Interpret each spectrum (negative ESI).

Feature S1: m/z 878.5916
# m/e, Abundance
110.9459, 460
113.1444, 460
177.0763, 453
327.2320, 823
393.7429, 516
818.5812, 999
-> Ion formula probably C49H85NO10P-. Likely class: Glycerophospholipids. Estimated probability 0.82. tR 20.3 min. CE 25.
Peak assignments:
818.5812 C48H83O8P-•
327.2320 C22H31O2-
177.0763 C7H13O5-

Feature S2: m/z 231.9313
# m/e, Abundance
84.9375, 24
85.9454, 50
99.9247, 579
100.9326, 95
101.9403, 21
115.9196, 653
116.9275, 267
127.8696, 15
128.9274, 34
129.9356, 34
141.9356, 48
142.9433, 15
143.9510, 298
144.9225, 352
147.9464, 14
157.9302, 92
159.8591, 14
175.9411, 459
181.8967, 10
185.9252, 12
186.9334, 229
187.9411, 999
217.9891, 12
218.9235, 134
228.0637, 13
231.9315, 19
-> Likely inorganic or metal-containing ion. Estimated probability 0.80. tR 20.3 min. CE 25.

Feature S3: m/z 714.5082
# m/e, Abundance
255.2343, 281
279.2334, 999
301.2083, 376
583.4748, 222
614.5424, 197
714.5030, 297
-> Probably PE 34:2, C39H74NO8P, as [M-H]-. Estimated probability 0.81. tR 20.3 min. CE 25.
Peak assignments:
714.5030 C39H73NO8P- (precursor)
279.2334 C18H31O2-

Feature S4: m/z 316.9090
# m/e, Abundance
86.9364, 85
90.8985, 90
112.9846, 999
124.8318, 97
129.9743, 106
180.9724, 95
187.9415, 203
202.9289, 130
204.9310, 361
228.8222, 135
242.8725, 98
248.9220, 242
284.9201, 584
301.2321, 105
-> Likely inorganic or metal-containing ion. Estimated probability 0.80. tR 20.2 min. CE 25.

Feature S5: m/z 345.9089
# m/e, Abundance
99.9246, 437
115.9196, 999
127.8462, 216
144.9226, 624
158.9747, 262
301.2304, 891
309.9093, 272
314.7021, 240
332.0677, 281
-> Likely inorganic or metal-containing ion. Estimated probability 0.80. tR 20.3 min. CE 25.

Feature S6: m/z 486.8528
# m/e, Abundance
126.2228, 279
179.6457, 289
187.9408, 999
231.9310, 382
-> Likely inorganic or metal-containing ion. This scan alone may not settle the call. Estimated probability 0.78. tR 20.4 min. CE 25.

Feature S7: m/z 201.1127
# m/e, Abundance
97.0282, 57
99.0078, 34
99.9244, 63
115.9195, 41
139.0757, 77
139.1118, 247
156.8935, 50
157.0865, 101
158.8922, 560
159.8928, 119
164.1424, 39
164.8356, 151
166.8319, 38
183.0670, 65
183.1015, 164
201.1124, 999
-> Unassigned. The spectrum may be mixed. tR 20.3 min. CE 25.

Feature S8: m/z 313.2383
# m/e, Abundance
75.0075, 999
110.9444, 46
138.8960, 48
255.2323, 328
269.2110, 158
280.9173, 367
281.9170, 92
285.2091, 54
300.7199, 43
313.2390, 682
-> Likely formula C18H34O4 ([M-H]-, ion C18H33O4-). tR 20.3 min. CE 25.

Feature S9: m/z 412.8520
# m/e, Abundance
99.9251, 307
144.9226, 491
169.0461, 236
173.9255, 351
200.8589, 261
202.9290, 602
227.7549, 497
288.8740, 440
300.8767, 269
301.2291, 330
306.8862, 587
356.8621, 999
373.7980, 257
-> Likely inorganic or metal-containing ion. Estimated probability 0.80. tR 20.3 min. CE 25.

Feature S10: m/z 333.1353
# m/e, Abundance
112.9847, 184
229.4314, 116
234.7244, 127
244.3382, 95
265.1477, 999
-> Tentatively Dodecyl sulfate, CCCCCCCCCCCCOS(=O)(=O)O or a related isomer (C12H26O4S, [M-H+HCOONa]-). Another ion of the same compound would help confirm this. Estimated probability 0.51. tR 20.4 min. CE 25.
Peak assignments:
265.1477 C12H25O4S- (CHNaO2 lost)
112.9847 C2H2NaO4-

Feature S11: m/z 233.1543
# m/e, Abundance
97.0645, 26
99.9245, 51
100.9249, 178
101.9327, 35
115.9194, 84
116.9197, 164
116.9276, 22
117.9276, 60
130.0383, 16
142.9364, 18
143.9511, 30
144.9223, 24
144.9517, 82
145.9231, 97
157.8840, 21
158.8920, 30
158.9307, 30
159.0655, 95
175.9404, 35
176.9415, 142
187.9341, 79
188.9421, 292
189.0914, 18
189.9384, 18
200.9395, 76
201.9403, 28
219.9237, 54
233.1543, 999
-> Likely inorganic or metal-containing ion. Estimated probability 0.80. The spectrum may be mixed. tR 20.4 min. CE 25.

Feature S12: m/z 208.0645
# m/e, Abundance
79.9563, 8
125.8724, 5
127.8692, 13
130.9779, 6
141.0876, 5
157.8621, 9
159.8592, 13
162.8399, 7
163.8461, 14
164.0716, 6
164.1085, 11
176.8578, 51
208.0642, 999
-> Likely inorganic or metal-containing ion. Estimated probability 0.80. tR 20.4 min. CE 25.

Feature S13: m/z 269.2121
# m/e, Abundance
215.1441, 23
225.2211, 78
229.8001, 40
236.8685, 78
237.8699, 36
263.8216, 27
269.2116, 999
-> Ion formula probably C16H29O3-. This scan alone may not settle the call. tR 20.4 min. CE 25.

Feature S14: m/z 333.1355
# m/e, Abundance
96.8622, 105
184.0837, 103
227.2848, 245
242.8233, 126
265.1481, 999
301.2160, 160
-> Ion formula probably C13H26NaO6S-. Another ion of the same compound would help confirm this. Estimated probability 0.75. tR 20.2 min. CE 25.
Peak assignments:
265.1481 C12H25O4S- (CHNaO2 lost)

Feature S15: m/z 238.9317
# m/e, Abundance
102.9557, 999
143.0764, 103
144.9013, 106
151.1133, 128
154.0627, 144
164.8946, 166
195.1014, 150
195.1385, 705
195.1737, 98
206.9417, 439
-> Likely inorganic or metal-containing ion. This scan alone may not settle the call. Estimated probability 0.78. The spectrum may be mixed. tR 20.3 min. CE 25.

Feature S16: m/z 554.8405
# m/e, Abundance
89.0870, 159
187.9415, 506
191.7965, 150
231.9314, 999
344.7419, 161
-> Likely inorganic or metal-containing ion. Estimated probability 0.65. tR 20.4 min. CE 25.

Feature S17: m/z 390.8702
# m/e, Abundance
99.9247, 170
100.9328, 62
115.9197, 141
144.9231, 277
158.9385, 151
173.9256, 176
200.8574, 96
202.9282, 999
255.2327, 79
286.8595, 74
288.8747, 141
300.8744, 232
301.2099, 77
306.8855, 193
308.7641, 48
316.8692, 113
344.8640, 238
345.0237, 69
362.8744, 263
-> Likely inorganic or metal-containing ion. Estimated probability 0.80. tR 20.3 min. CE 25.

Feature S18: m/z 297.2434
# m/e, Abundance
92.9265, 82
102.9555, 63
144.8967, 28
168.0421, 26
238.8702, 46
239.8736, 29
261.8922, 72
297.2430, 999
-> Ion formula probably C18H33O3-. This scan alone may not settle the call. tR 20.4 min. CE 25.

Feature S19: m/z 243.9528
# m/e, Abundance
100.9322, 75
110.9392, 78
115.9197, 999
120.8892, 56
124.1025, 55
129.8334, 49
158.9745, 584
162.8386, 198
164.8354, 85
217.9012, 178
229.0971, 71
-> Likely inorganic or metal-containing ion. Estimated probability 0.80. tR 20.2 min. CE 25.

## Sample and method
Organism: Mus musculus
Acquired on: Thermo Q Exactive Plus Orbitrap
Study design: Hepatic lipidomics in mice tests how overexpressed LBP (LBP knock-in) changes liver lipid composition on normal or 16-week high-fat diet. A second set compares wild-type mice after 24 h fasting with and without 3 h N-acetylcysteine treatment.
Run details: material: liver; treatment: 24 h fasting, no NAC; genotype: wild type; method: negative mode, reversed phase C18; chromatography: Reversed phase; ACQUITY UPLC CSH C18 (100 x 2.1mm,1.7um)
Dataset: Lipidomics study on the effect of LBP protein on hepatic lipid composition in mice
